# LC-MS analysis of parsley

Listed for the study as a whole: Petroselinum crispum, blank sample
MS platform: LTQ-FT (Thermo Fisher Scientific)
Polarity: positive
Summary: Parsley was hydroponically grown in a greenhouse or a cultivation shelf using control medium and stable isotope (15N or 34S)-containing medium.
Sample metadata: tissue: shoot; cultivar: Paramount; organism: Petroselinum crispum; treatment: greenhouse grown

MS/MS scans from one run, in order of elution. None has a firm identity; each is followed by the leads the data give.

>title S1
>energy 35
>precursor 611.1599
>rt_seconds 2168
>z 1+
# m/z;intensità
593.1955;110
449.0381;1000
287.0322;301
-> The ion is C27H31O16+. A better scan would help confirm this.

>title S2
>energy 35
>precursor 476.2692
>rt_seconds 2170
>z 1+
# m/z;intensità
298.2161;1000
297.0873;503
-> Tentative formulas, best first: C23H42NO7S+ 0.10.

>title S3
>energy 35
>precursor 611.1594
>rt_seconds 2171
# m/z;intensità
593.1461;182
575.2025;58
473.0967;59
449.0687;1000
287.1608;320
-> The ion is C27H31O16+. A better scan would help confirm this.

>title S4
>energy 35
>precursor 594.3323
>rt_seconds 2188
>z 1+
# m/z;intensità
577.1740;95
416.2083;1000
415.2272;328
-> Tentative formulas, best first: C37H44N3O4+ 0.26.

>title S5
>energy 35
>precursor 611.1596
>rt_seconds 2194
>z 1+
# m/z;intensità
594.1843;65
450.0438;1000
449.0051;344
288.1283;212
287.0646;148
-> The ion is C27H31O16+. A better scan would help confirm this.
Annotated peaks: m/z 450.0438 C19H14O13+•

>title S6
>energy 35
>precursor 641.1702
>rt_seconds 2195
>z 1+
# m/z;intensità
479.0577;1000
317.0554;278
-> Best ion formula, uncertain: C28H33O17+. A better scan would help confirm this. Some main peaks are unassigned, so the spectrum may be mixed.

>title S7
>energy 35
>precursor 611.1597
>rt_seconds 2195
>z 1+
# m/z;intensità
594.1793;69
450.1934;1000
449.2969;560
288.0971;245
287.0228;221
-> The ion is C27H31O16+. A better scan would help confirm this. Some main peaks are unassigned, so the spectrum may be mixed.

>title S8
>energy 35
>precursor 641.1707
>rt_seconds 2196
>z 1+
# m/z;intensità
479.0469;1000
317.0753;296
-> Best ion formula, uncertain: C28H33O17+. A better scan would help confirm this.
Annotated peaks: m/z 479.0469 C20H15O14+
Ranked candidates for C28H33O17 [M]+: Petunidin 3,5-O-diglucoside, COc1cc(-c2[o+]c3cc(O)cc(OC4OC(CO)C(O)C(O)C4O)c3cc2OC2OC(CO)C(O)C(O)C2O)cc(O)c1O 23%; COc1cc(-c2[o+]c3cc(OC4OC(CO)C(O)C(O)C4O)cc(O)c3cc2OC2OC(CO)C(O)C(O)C2O)cc(O)c1O 6%; other 71%

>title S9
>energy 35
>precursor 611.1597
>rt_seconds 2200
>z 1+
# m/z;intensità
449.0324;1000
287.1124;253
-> The ion is C27H31O16+. A better scan would help confirm this.

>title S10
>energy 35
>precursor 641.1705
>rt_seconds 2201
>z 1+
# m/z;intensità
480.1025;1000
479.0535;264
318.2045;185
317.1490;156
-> Best ion formula, uncertain: C28H33O17+. A better scan would help confirm this.

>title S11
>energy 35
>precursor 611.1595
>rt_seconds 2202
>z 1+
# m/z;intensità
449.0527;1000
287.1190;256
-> Best ion formula, uncertain: C27H31O16+. A better scan would help confirm this.

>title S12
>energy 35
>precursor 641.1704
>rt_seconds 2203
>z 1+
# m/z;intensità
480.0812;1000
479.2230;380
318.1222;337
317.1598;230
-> Best ion formula, uncertain: C28H33O17+. A better scan would help confirm this. Some main peaks are unassigned, so the spectrum may be mixed.

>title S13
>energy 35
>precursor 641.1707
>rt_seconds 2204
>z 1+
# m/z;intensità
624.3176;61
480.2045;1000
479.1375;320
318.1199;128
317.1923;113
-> Best ion formula, uncertain: C28H33O17+. A better scan would help confirm this. Some main peaks are unassigned, so the spectrum may be mixed.

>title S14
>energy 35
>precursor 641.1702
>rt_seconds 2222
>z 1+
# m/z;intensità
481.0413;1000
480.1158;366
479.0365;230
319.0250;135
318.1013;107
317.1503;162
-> Best ion formula, uncertain: C28H33O17+. A better scan would help confirm this.

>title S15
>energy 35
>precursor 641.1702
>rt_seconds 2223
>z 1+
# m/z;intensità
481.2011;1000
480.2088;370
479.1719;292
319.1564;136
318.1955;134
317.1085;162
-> Best ion formula, uncertain: C28H33O17+. A better scan would help confirm this. Some main peaks are unassigned, so the spectrum may be mixed.

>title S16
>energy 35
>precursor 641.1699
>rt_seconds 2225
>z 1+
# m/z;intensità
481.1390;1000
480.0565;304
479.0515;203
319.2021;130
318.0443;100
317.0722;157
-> Best ion formula, uncertain: C28H33O17+. A better scan would help confirm this.

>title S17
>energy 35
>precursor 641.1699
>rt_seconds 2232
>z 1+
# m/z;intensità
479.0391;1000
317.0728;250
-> Best ion formula, uncertain: C28H33O17+. A better scan would help confirm this. Some main peaks are unassigned, so the spectrum may be mixed.

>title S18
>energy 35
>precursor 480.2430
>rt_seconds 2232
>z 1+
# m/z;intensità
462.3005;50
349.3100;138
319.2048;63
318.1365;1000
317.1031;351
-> Unknown. The spectrum may be mixed.

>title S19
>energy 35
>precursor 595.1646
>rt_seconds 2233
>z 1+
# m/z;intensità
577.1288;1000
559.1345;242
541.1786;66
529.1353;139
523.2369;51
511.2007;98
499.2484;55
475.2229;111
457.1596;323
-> Best ion formula, uncertain: C27H31O15+. A better scan would help confirm this. Some main peaks are unassigned, so the spectrum may be mixed.

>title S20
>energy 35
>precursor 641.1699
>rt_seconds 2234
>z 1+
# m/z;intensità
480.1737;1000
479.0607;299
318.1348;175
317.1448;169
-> Tentative formulas, best first: C22H34N4O16P+ 0.09.

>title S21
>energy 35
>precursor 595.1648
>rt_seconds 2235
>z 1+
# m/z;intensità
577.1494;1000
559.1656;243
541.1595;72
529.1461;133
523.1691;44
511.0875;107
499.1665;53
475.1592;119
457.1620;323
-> Best ion formula, uncertain: C27H31O15+. A better scan would help confirm this.

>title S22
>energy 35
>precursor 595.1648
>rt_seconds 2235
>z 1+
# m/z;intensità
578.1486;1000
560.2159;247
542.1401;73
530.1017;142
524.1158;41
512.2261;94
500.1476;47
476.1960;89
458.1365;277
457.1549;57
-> Best ion formula, uncertain: C27H31O15+. A better scan would help confirm this. Some main peaks are unassigned, so the spectrum may be mixed.
